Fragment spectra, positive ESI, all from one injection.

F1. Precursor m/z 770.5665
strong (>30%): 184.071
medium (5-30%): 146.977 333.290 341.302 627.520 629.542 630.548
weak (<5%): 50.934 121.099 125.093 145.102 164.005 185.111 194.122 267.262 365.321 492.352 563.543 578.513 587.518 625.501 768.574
Ion formula C43H81NO8P+; adduct and structure open. Elutes at 10.0 min.

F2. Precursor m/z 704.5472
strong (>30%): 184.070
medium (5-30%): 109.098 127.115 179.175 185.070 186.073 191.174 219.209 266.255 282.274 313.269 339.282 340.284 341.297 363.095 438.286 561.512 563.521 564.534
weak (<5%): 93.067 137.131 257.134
Tentative composition C39H77NO7P+. What was isolated is the M+2 isotope of that ion. Elutes at 9.9 min.

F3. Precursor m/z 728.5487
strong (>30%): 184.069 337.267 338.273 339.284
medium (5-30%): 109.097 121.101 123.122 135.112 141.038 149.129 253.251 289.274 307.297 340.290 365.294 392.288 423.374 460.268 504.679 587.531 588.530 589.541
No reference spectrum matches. Formula: undetermined. Fragments with one fitting formula: 135.112 C5H15N2O2+, 121.101 C9H13+. Elutes at 10.0 min.

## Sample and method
Organism or sample type: Homo sapiens
Instrument: maXis
Material: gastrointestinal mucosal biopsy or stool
Method: organic extract, maXis
Dataset: Human dataset
